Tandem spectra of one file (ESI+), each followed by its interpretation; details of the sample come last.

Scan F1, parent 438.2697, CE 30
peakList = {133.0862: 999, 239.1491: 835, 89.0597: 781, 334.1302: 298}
Best ion formula, uncertain: C20H40NO9+. The call may need more than this one scan. Confidence 0.79. The spectrum may be mixed. Observed at 15.7 min.
Assigned peaks: 239.1491 = C10H23O6+; 133.0862 = C6H13O3+; 89.0597 = C4H9O2+

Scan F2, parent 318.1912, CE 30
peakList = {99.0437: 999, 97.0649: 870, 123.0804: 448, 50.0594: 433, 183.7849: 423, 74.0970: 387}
Ion formula C15H28NO6+; adduct and structure open. A better scan would help confirm this. Confidence 0.92. Observed at 15.7 min.
Assigned peaks: 123.0804 = C8H11O+; 99.0437 = C5H7O2+; 97.0649 = C6H9O+; 74.0970 = C4H12N+

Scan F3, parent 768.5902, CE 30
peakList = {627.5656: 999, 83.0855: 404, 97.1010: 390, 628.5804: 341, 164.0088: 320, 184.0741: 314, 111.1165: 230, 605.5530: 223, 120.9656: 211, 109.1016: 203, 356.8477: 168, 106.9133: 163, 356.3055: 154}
Ion formula C44H83NO7P+; adduct and structure open. Observed at 15.7 min.

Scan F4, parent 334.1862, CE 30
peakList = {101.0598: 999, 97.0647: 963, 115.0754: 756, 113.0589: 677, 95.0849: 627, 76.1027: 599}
Best ion formula, uncertain: C15H28NO7+. Confidence 0.64. The spectrum may be mixed. Observed at 15.7 min.
Assigned peaks: 115.0754 = C6H11O2+; 113.0589 = C6H9O2+; 101.0598 = C5H9O2+; 97.0647 = C6H9O+; 95.0849 = C7H11+

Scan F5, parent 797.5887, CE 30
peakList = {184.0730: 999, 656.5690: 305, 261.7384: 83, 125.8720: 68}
Ion formula C45H83NO8P+; adduct and structure open. The selected precursor is its M+1 isotope peak. Confidence 0.95. Observed at 15.7 min.

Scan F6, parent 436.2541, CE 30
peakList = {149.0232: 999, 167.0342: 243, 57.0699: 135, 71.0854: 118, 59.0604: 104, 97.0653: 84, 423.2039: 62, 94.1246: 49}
By mass alone: 71.0854 C5H11+, 59.0604 C2H7N2+, 57.0699 C4H9+. Formula: undetermined. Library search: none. The spectrum may be mixed. Observed at 15.7 min.

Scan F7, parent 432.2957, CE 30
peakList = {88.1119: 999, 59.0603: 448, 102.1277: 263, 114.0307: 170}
Best ion formula, uncertain: C22H42NO7+. Confidence 0.72. The spectrum may be mixed. Observed at 15.7 min.
Assigned peaks: 102.1277 = C6H16N+; 88.1119 = C5H14N+
Structure candidates for C22H38O7 [M+NH4]+, most likely first: 14% Ascorbyl palmitate, CCCCCCCCCCCCCCCC(=O)OCC(O)C1OC(=O)C(O)=C1O; 86% other

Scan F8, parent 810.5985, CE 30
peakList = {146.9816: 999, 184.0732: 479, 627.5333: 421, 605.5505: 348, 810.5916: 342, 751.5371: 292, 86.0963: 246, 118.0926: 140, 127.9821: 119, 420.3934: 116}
Ion formula C44H86NNaO8P+; adduct and structure open. A better scan would help confirm this. Confidence 0.92. Observed at 15.7 min.
Assigned peaks: 810.5916 = C44H86NNaO8P+ (precursor); 627.5333 = C41H71O4+; 605.5505 = C39H73O4+; 146.9816 = C2H5NaO4P+; 86.0963 = C5H12N+

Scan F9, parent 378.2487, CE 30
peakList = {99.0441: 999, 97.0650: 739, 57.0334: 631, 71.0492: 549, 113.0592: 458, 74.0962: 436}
Best ion formula, uncertain: C18H36NO7+. Confidence 0.81. The spectrum may be mixed. Observed at 15.7 min.
Assigned peaks: 113.0592 = C6H9O2+; 99.0441 = C5H7O2+; 97.0650 = C6H9O+; 71.0492 = C4H7O+; 57.0334 = C3H5O+

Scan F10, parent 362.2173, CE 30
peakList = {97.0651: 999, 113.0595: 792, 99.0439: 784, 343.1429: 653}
Best ion formula, uncertain: C17H32NO7+. Confidence 0.88. Observed at 15.7 min.
Assigned peaks: 113.0595 = C6H9O2+; 99.0439 = C5H7O2+; 97.0651 = C6H9O+
Structure candidates for C17H28O7 [M+NH4]+, most likely first: 18% [6-oxo-6-(2-prop-2-enoyloxyethoxy)hexyl] 6-hydroxyhexanoate, C=CC(=O)OCCOC(=O)CCCCCOC(=O)CCCCCO; 82% other

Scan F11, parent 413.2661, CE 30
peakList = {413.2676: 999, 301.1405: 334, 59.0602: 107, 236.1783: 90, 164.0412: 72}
Likely formula C24H38O4 ([M+Na]+, ion C24H38NaO4+). A better scan would help confirm this. Confidence 0.74. Observed at 15.7 min.
Assigned peaks: 413.2676 = C24H38NaO4+ (precursor); 301.1405 = C16H22NaO4+
Structure candidates for C24H38O4 [M+Na]+, most likely first: 29% Dioctyl Phthalate, CCCCCCCCOC(=O)c1ccccc1C(=O)OCCCCCCCC; 6% Diisooctyl phthalate, CC(C)CCCCCOC(=O)c1ccccc1C(=O)OCCCCCC(C)C; 65% other

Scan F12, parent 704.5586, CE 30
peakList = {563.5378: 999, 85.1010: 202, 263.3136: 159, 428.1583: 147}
Best ion formula, uncertain: C39H79NO7P+. Confidence 0.87. Observed at 15.7 min.
Assigned peaks: 563.5378 = C37H71O3+; 85.1010 = C6H13+

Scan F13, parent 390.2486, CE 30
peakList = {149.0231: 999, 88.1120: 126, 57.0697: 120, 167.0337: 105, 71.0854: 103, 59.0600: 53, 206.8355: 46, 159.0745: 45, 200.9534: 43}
Best ion formula, uncertain: C19H36NO7+. This ion alone may not settle the call. Confidence 0.70. Observed at 15.7 min.
Assigned peaks: 167.0337 = C8H7O4+; 149.0231 = C8H5O3+; 88.1120 = C5H14N+; 71.0854 = C5H11+; 57.0697 = C4H9+

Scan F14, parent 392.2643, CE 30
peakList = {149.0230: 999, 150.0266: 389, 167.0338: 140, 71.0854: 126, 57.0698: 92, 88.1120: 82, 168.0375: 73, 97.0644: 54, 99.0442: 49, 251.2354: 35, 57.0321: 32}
Best ion formula, uncertain: C19H38NO7+. This ion alone may not settle the call. Confidence 0.84. The spectrum may be mixed. Observed at 15.7 min.
Assigned peaks: 167.0338 = C8H7O4+; 149.0230 = C8H5O3+; 99.0442 = C5H7O2+; 97.0644 = C6H9O+; 88.1120 = C5H14N+; 71.0854 = C5H11+; 57.0698 = C4H9+

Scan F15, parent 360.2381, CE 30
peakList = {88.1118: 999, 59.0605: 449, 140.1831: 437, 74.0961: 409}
Best ion formula, uncertain: C18H34NO6+. This ion alone may not settle the call. Confidence 0.88. The spectrum may be mixed. Observed at 15.7 min.
Assigned peaks: 88.1118 = C5H14N+; 74.0961 = C4H12N+

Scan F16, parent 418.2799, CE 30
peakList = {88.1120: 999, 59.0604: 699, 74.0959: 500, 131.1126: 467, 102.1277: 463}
Best ion formula, uncertain: C21H40NO7+. A better scan would help confirm this. Confidence 0.83. The spectrum may be mixed. Observed at 15.7 min.
Assigned peaks: 102.1277 = C6H16N+; 88.1120 = C5H14N+; 74.0959 = C4H12N+

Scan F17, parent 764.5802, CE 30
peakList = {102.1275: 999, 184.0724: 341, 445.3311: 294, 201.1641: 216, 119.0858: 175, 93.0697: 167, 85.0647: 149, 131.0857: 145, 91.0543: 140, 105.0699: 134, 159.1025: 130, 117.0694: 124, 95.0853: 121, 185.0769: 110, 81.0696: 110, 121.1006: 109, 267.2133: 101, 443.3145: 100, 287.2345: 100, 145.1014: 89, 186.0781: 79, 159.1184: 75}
By mass alone: 145.1014 C11H13+, 131.0857 C10H11+, 121.1006 C9H13+, 119.0858 C9H11+, 117.0694 C9H9+, 105.0699 C8H9+, 102.1275 C6H16N+, 95.0853 C7H11+, 93.0697 C7H9+, 91.0543 C7H7+, 85.0647 C5H9O+, 81.0696 C6H9+. Formula: undetermined. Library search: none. Observed at 15.7 min.

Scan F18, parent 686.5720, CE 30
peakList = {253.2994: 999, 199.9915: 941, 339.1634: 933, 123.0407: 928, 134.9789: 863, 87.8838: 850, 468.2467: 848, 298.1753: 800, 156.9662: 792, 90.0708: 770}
Best ion formula, uncertain: C43H76NO5+. A better scan would help confirm this. Some main peaks are unassigned, so the spectrum may be mixed. Observed at 15.8 min.

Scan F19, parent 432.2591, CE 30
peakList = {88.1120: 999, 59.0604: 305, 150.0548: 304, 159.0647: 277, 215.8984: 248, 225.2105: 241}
By mass alone: 159.0647 C7H11O4+, 88.1120 C5H14N+, 59.0604 C2H7N2+. Formula: undetermined. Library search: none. The spectrum may be mixed. Observed at 15.8 min.

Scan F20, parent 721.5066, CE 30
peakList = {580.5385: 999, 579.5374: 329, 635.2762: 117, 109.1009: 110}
Best ion formula, uncertain: C44H70N2O4P+. This ion alone may not settle the call. Some main peaks are unassigned, so the spectrum may be mixed. Observed at 15.8 min.

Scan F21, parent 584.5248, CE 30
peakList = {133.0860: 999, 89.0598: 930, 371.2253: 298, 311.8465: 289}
Best ion formula, uncertain: C35H70NO5+. Confidence 0.89. The spectrum may be mixed. Observed at 15.8 min.

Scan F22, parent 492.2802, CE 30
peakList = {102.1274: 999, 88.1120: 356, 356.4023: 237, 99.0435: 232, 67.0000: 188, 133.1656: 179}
By mass alone: 102.1274 C6H16N+, 99.0435 C5H7O2+, 88.1120 C5H14N+. Ranked ion formulas (unconfirmed): C23H42NO10+ (61% of fragment height). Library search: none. The spectrum may be mixed. Observed at 15.8 min.

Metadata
Sample origin: Caenorhabditis elegans
MS platform: Thermo Orbitrap ID-X Tribrid
Sample: method: positive mode lipidomics, C18; material: whole worms (day 1 adults); time: day 1 adult; medium: NGM plates with OP50, 51 mM NaCl; genotype: osm-8(dr170) ptr-23(dr180) double mutant; sample source: C.Elegans tissue
Project: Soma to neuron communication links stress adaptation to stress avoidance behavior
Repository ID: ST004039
